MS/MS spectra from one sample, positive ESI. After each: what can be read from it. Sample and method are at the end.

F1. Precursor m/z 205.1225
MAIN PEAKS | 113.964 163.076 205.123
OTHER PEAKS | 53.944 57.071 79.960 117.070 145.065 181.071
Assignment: Fragment formulas: 163.076 C10H11O2+, 145.065 C10H9O+, 117.070 C9H9+, 57.071 C4H9+. Best ion formula, uncertain: C13H17O2+. Retention time: 4.3 min.

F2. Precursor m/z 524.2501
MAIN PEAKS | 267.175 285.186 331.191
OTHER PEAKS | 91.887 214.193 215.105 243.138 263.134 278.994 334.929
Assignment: Main product ions: 331.191 C20H27O4+, 285.186 C19H25O2+. Likely formula C26H34O10 ([M+NH4]+, ion C26H38NO10+). Retention time: 4.1 min.

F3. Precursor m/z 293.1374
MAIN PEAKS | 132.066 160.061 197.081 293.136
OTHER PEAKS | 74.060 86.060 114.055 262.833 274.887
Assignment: By mass alone: 132.066 C5H10NO3+, 114.055 C5H8NO2+, 86.060 C4H8NO+. Retention time: 2.9 min.

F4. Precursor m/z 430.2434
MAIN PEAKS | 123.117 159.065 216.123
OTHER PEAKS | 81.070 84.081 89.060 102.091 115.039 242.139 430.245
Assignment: Likely COC(=O)CCC(=O)OCCN1C(C)(C)CC(OC(=O)CCC(=O)OC)CC1(C)C (C21H35NO8, [M+H]+). Class: Carboxylic acids and derivatives. Retention time: 2.7 min.
Ranked candidates for C21H35NO8 [M+H]+: 77% COC(=O)CCC(=O)OCCN1C(C)(C)CC(OC(=O)CCC(=O)OC)CC1(C)C; 23% something else

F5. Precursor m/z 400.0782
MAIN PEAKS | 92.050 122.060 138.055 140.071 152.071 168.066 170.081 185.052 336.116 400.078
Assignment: Likely COc1ccnc(CS(=O)(=O)c2nc3ccc(OC(F)F)cc3[nH]2)c1OC (C16H15F2N3O5S, [M+H]+). Class: Benzimidazoles. Retention time: 3.3 min.
Ranked candidates for C16H15F2N3O5S [M+H]+: 81% COc1ccnc(CS(=O)(=O)c2nc3ccc(OC(F)F)cc3[nH]2)c1OC; 19% something else

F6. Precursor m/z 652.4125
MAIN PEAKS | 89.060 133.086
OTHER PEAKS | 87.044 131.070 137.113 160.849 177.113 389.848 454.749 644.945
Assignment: Likely HO-PEG14-OH, OCCOCCOCCOCCOCCOCCOCCOCCOCCOCCOCCOCCOCCOCCO (C28H58O15, [M+NH4]+). Class: Organooxygen compounds. Retention time: 2.7 min.
Ranked candidates for C28H58O15 [M+NH4]+: 85% HO-PEG14-OH, OCCOCCOCCOCCOCCOCCOCCOCCOCCOCCOCCOCCOCCOCCO; 15% something else

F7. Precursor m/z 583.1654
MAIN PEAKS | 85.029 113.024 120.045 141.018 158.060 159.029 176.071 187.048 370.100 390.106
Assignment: Fragments: 176.071 C10H10NO2+, 158.060 C10H8NO+, 141.018 C6H5O4+, 85.029 C4H5O2+. Best ion formula, uncertain: C25H26F3N4O9+. Retention time: 3.9 min.

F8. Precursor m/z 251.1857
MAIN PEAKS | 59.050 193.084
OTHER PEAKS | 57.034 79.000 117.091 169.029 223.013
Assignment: [M+H]+ of C12H26O5; best candidate, uncertain: Tetrapropylene glycol, CC(O)COC(C)COC(C)COC(C)CO. Class: Organooxygen compounds. Retention time: 2.6 min.
Ranked candidates for C12H26O5 [M+H]+: 50% Tetrapropylene glycol, CC(O)COC(C)COC(C)COC(C)CO; 6% CC(O)COC(C)COCC(C)OCC(C)O; 5% 1-[2-[2-(2-hydroxypropoxy)propoxy]propoxy]propan-2-ol, CC(O)COCC(C)OCC(C)OCC(C)O; 5% CC(O)COCC(C)OC(C)COCC(C)O; 5% 3-[3-[3-(3-hydroxypropoxy)propoxy]propoxy]propan-1-ol, OCCCOCCCOCCCOCCCO; 29% something else

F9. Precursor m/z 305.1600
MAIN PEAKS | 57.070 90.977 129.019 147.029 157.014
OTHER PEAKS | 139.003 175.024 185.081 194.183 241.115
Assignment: Main product ions: 185.081 C9H13O4+, 175.024 C6H7O6+, 157.014 C6H5O5+, 147.029 C5H7O5+, 129.019 C5H5O4+, 57.070 C4H9+. Tentatively 5-butoxy-3-butoxycarbonyl-3-hydroxy-5-oxopentanoic acid, CCCCOC(=O)CC(O)(CC(=O)O)C(=O)OCCCC or a related isomer (C14H24O7, [M+H]+). Class: Carboxylic acids and derivatives. Retention time: 4.0 min.
Ranked candidates for C14H24O7 [M+H]+: 36% 5-butoxy-3-butoxycarbonyl-3-hydroxy-5-oxopentanoic acid, CCCCOC(=O)CC(O)(CC(=O)O)C(=O)OCCCC; 22% 1,3-Dibutyl citrate, CCCCOC(=O)CC(O)(CC(=O)OCCCC)C(=O)O; 3% CCCCOC(=O)CC(O)(CC(=O)OCC)C(=O)OCC; 39% something else

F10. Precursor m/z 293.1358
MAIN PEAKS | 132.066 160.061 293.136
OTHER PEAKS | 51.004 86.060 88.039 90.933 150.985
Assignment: By mass alone: 160.061 C6H10NO4+, 132.066 C5H10NO3+, 86.060 C4H8NO+. Retention time: 3.7 min.

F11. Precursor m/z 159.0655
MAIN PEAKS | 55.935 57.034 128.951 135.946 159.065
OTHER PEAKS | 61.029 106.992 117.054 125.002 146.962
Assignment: Best ion formula, uncertain: C7H11O4+. Much of the strong signal is not assigned to this ion. Retention time: 2.6 min.

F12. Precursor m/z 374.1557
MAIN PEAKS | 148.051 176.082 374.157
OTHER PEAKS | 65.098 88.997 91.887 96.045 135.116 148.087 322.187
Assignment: Candidate ion formulas, none certain: C15H24N3O8+, score 0.10. Retention time: 3.0 min.

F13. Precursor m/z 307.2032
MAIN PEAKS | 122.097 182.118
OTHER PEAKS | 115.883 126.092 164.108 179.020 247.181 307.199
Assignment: Assigned ions: 247.181 C15H23N2O+, 182.118 C10H16NO2+, 164.108 C10H14NO+, 126.092 C7H12NO+, 122.097 C8H12N+. Best ion formula, uncertain: C17H27N2O3+. Retention time: 3.5 min.

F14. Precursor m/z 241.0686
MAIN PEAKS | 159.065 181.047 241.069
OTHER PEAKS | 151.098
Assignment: Likely formula C9H14O6 ([M+Na]+, ion C9H14NaO6+). Retention time: 2.6 min.
Ranked candidates for C9H14O6 [M+Na]+: 44% triacetin, CC(=O)OCC(COC(C)=O)OC(C)=O; 6% dimethyl 3-acetyloxypentanedioate, COC(=O)CC(CC(=O)OC)OC(C)=O; 50% something else

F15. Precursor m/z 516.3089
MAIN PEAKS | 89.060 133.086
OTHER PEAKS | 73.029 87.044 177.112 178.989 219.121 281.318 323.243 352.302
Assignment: Candidate ion formulas, none certain: C26H47NO7P+, score 0.68. The first would be C26H46NO7P as [M+H]+. By mass alone: 133.086 C6H13O3+, 89.060 C4H9O2+, 87.044 C4H7O2+. Retention time: 3.2 min.

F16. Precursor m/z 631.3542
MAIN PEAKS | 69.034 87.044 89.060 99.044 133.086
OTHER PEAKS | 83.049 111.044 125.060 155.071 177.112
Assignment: Likely formula C28H54O15 ([M+H]+, ion C28H55O15+). Retention time: 2.6 min.
Ranked candidates for C28H54O15 [M+H]+: 17% OCCOCCOCCOCCOCCOCCOC1COC2C(OCCOCCOCCOCCOCCO)COC12 (in silico); 83% something else

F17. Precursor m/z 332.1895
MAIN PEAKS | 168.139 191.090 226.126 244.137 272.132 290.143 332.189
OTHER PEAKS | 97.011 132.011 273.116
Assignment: Assigned ions: 290.143 C13H24NO4S+, 226.126 C12H20NOS+. Likely formula C16H29NO4S ([M+H]+, ion C16H30NO4S+). Retention time: 3.7 min.
Ranked candidates for C16H29NO4S [M+H]+: 11% CC(C)OC(=O)C1CSC(CCCCCCCCC(=O)O)N1 (in silico); 89% something else

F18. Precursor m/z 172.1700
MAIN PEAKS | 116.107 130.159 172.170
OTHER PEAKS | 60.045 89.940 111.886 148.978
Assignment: [M+H]+ of C10H21NO; best candidate, uncertain: N,N-Dibutylacetamide, CCCCN(CCCC)C(C)=O. Class: Carboxylic acids and derivatives. Retention time: 4.0 min.
Ranked candidates for C10H21NO [M+H]+: 64% N,N-Dibutylacetamide, CCCCN(CCCC)C(C)=O; 36% something else

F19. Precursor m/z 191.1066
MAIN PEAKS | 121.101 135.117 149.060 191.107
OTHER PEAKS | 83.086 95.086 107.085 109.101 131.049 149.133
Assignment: Likely formula C12H14O2 ([M+H]+, ion C12H15O2+). Retention time: 4.3 min.

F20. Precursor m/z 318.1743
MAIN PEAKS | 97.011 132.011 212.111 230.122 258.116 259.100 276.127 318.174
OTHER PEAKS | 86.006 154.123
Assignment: Likely formula C15H27NO4S ([M+H]+, ion C15H28NO4S+). Class: Carboxylic acids and derivatives. Retention time: 3.5 min.
Ranked candidates for C15H27NO4S [M+H]+: 11% CC(C)OC(=O)CCCCCCCC1NC(C(=O)O)CS1 (in silico); 89% something else

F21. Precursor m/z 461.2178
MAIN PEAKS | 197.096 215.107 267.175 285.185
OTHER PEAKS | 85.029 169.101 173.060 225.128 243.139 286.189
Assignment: Likely formula C25H32O8 ([M+H]+, ion C25H33O8+). Retention time: 4.0 min.

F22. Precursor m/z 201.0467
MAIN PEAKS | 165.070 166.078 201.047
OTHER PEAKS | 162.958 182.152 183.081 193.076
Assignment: [M+H-H2O]+ of C13H11ClO; best candidate, uncertain: 4-Chlorobenzhydrol, OC(c1ccccc1)c1ccc(Cl)cc1. Class: Benzene and substituted derivatives. Retention time: 3.6 min.
Ranked candidates for C13H11ClO [M+H-H2O]+: 56% 4-Chlorobenzhydrol, OC(c1ccccc1)c1ccc(Cl)cc1; 44% something else

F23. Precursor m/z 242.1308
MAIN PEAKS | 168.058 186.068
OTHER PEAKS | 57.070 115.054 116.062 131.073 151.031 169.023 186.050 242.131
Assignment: Fragments: 186.068 C9H13ClNO+, 168.058 C9H11ClN+, 57.070 C4H9+. [M+H]+ of C13H20ClNO; best candidate, uncertain: threo-Dihydrobupropion, CC(NC(C)(C)C)C(O)c1cccc(Cl)c1. Retention time: 2.8 min.
Ranked candidates for C13H20ClNO [M+H]+: 69% threo-Dihydrobupropion, CC(NC(C)(C)C)C(O)c1cccc(Cl)c1; 31% something else

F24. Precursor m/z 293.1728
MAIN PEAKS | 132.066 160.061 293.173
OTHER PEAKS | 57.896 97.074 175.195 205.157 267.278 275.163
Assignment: Mass differences fit H2O to 275.163. By mass alone: 160.061 C6H10NO4+, 132.066 C5H10NO3+. Retention time: 3.7 min.

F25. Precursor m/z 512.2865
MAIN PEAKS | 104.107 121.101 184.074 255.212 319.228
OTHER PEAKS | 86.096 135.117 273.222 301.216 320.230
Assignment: Candidate ion formulas, none certain: C26H42NO9+, score 0.83. Under C26H42NO9+: fragments: 319.228 C20H31O3+, 301.216 C20H29O2+, 273.222 C19H29O+, 255.212 C19H27+, 121.101 C9H13+, 104.107 C5H14NO+. Retention time: 4.0 min.

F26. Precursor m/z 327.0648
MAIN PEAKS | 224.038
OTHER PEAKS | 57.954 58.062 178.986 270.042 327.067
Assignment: Likely formula C13H14N2O6S ([M+H]+, ion C13H15N2O6S+). This scan alone may not settle the call. Retention time: 2.9 min.

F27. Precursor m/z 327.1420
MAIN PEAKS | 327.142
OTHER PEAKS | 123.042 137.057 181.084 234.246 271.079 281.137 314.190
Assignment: Main product ions: 281.137 C13H22NaO5+, 271.079 C10H16NaO7+, 181.084 C8H14NaO3+, 137.057 C6H10NaO2+, 123.042 C5H8NaO2+. Best ion formula, uncertain: C14H24NaO7+. Retention time: 4.0 min.

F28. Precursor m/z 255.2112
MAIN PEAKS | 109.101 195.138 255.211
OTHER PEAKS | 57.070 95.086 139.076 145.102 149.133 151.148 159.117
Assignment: Ion formula C19H27+; adduct and structure open. This scan alone may not settle the call. Retention time: 4.0 min.

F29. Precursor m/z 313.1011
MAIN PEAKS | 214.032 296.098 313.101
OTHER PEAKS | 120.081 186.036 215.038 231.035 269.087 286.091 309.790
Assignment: Best ion formula, uncertain: C17H17N2O2S+. Retention time: 3.9 min.

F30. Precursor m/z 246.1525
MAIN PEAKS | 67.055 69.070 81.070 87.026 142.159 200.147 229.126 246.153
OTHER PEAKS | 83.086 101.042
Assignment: Likely 2-octyl-1,3-thiazolidine-4-carboxylic acid, CCCCCCCCC1NC(C(=O)O)CS1 (C12H23NO2S, [M+H]+). Class: Carboxylic acids and derivatives. Retention time: 3.7 min.
Ranked candidates for C12H23NO2S [M+H]+: 70% 2-octyl-1,3-thiazolidine-4-carboxylic acid, CCCCCCCCC1NC(C(=O)O)CS1; 30% something else

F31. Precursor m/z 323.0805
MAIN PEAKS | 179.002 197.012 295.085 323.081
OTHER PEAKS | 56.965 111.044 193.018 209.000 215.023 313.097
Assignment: Reads as metal adduct ion. Retention time: 3.6 min.

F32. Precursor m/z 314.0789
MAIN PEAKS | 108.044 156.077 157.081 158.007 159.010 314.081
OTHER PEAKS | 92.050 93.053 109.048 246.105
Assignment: By mass alone: 156.077 C6H10N3O2+, 108.044 C6H6NO+, 92.050 C6H6N+. Retention time: 3.1 min.

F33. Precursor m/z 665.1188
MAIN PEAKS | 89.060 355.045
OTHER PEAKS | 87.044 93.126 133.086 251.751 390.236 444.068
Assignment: Candidate ion formulas, none certain: C29H29O16S+, score 0.16. By mass alone: 133.086 C6H13O3+, 89.060 C4H9O2+, 87.044 C4H7O2+. Retention time: 3.1 min.

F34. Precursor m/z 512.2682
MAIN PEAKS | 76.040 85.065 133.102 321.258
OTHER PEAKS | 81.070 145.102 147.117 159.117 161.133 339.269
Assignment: Best ion formula, uncertain: C26H42NO7S+. Class: Steroids and steroid derivatives. Retention time: 3.9 min.
Ranked candidates: 27% CC(CCC(=O)NCC(=O)O)C1CCC2C3CC=C4CC(OS(=O)(=O)O)CCC4(C)C3CCC12C as [M+H]+; 5% CC(CCC(=O)NCC(=O)O)C1CCC2C3C(O)CC4CC(OS(=O)(=O)O)CCC4(C)C3CCC12C as [M+H-H2O]+; 68% something else

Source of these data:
Source: Homo sapiens
Instrument: Q Exactive
This injection: material: plasma; clinical group: osteoarthritis
Title: 05122022 Osteoarthritis plasma
Tags: plasma, arthritis
